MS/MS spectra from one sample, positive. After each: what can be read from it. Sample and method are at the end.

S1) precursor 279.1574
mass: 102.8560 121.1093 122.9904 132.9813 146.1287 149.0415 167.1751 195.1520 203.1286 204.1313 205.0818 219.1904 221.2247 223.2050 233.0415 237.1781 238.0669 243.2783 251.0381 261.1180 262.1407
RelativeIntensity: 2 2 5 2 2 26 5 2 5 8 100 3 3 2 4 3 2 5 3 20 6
Tentative composition C16H23O4+. Some main peaks are unassigned, so the spectrum may be mixed. Observed at 0.2 min.

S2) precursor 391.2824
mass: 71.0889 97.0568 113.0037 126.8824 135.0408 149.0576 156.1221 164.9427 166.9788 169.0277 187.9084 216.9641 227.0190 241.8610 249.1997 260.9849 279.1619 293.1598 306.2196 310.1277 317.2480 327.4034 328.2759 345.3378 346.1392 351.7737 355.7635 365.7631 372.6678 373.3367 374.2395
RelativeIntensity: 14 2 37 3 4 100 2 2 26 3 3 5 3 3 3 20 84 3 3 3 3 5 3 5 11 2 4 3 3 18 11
Tentative composition C24H39O4+. Some main peaks are unassigned, so the spectrum may be mixed. Observed at 0.3 min.

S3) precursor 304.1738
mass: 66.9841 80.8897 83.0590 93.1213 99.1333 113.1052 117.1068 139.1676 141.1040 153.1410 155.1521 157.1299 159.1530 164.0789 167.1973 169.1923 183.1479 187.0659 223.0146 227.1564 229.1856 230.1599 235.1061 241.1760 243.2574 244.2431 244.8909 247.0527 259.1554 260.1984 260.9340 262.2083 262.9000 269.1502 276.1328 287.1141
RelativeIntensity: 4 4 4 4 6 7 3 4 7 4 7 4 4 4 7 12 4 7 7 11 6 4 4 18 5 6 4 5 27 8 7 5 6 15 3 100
Tentative composition C14H26NO6+. This scan alone may not settle the call. Some main peaks are unassigned, so the spectrum may be mixed. Observed at 0.5 min.

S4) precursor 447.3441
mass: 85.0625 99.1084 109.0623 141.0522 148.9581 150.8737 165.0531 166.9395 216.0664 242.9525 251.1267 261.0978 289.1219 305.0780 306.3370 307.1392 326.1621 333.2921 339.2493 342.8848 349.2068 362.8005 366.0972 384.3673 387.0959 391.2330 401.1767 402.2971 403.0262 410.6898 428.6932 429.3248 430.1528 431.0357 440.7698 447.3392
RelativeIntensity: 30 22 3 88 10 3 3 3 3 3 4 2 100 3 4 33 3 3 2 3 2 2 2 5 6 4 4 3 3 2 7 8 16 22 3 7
Tentative composition C28H47O4+. This scan alone may not settle the call. Some main peaks are unassigned, so the spectrum may be mixed. Observed at 0.3 min.

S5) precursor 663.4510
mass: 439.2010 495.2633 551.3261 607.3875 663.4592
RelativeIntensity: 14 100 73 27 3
Likely Tris(2,4-di-tert-butylphenyl)phosphate, CC(C)(C)c1ccc(OP(=O)(Oc2ccc(C(C)(C)C)cc2C(C)(C)C)Oc2ccc(C(C)(C)C)cc2C(C)(C)C)c(C(C)(C)C)c1 or a close isomer (C42H63O4P, [M+H]+). (p = 0.75). Observed at 0.4 min.
Ranked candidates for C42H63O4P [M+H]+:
  40% Tris(2,4-di-tert-butylphenyl)phosphate, CC(C)(C)c1ccc(OP(=O)(Oc2ccc(C(C)(C)C)cc2C(C)(C)C)Oc2ccc(C(C)(C)C)cc2C(C)(C)C)c(C(C)(C)C)c1
  4% tris(3,5-ditert-butylphenyl) phosphate, CC(C)(C)c1cc(OP(=O)(Oc2cc(C(C)(C)C)cc(C(C)(C)C)c2)Oc2cc(C(C)(C)C)cc(C(C)(C)C)c2)cc(C(C)(C)C)c1
  56% something else
Annotated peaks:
  439.2010 C26H32O4P+
  495.2633 C30H40O4P+ (loss of C12H24)
  551.3261 C34H48O4P+ (loss of C8H16)
  607.3875 C38H56O4P+ (loss of C4H8)

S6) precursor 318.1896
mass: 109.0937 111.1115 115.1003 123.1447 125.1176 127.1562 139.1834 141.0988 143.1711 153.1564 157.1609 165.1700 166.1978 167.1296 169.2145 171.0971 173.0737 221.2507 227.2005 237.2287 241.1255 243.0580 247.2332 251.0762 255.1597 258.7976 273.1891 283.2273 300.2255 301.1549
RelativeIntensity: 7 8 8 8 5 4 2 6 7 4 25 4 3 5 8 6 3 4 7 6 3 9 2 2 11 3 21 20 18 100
Tentative composition C15H28NO6+. This scan alone may not settle the call. Observed at 1.3 min.

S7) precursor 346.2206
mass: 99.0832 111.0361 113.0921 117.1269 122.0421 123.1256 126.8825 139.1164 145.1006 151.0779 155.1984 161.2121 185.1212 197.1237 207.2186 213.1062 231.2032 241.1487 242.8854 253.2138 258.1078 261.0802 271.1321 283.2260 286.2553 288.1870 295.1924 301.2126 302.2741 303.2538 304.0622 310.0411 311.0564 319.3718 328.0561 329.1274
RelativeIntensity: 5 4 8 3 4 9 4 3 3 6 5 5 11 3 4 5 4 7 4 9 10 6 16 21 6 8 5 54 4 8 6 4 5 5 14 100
Tentative composition C17H32NO6+. This spectrum alone may not be enough to confirm it. Some main peaks are unassigned, so the spectrum may be mixed. Observed at 0.6 min.

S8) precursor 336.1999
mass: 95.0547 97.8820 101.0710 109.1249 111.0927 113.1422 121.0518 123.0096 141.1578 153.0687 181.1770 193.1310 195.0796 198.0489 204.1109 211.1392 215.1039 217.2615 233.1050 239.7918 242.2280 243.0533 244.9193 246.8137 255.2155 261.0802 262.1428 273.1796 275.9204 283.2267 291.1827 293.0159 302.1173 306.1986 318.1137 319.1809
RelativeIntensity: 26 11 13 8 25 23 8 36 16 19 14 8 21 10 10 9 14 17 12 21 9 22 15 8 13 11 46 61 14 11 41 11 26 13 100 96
Fragments with one fitting formula: 101.0710 C4H9N2O+. No confident formula. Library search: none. Observed at 0.4 min.

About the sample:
Sample origin: Homo sapiens
MS platform: LTQ Orbitrap Velos
Sample metadata: material: primary human microvascular endothelial cells; treatment: icMERS-CoV infection; extract: MPLEx chloroform phase (lipids); time: 48 h; method: lipidomics, positive mode, HSS T3 column, LTQ Orbitrap Velos
Dataset: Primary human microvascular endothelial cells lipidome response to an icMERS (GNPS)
